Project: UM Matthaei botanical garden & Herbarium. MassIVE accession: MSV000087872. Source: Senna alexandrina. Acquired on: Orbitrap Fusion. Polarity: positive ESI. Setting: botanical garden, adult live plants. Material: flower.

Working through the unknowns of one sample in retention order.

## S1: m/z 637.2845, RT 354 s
85.0289 | 23 = C4H5O2+; 103.0392 | 33 = C4H7O3+; 119.0857 | 18 = C9H11+; 127.0389 | 61 = C6H7O3+
145.0492 | 58 = C6H9O4+; 163.0603 | 30 = C6H11O5+; 167.1061 | 9 = C10H15O2+; 239.1777 | 7
249.1636 | 19 = C19H21+; 267.1735 | 20 = C19H23O+; 295.1683 | 18 = C20H23O2+; 313.1785 | 100
331.1900 | 18 = C20H27O4+; 457.0217 | 7
Result: Composition C32H45O13+; not identified further.

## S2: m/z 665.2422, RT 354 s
313.0695 | 7 = C17H13O6+; 327.0854 | 10 = C18H15O6+; 329.0647 | 22 = C17H13O7+; 337.0685 | 3
351.0852 | 7 = C20H15O6+; 355.0799 | 3; 365.1007 | 4 = C21H17O6+; 367.0802 | 24 = C20H15O7+
393.0958 | 100; 411.1063 | 87 = C22H19O8+; 429.1169 | 31 = C22H21O9+; 467.1686 | 25 = C26H27O8+
Result: Ion C32H41O15+, likely [M+H]+ of C32H40O15; structure open.

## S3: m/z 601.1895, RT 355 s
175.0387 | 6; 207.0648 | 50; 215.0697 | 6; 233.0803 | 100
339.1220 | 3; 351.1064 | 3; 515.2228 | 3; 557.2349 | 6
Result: Formula candidates: C28H34NaO13+, score 0.66; C25H38KO14+, score 0.20; C30H33O13+, score 0.12. Top candidate: [M+Na]+ of C28H34O13. Assuming C28H34NaO13+: peaks explained: 233.0803 C13H13O4+, 215.0697 C13H11O3+, 207.0648 C11H11O4+, 175.0387 C10H7O3+. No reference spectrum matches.
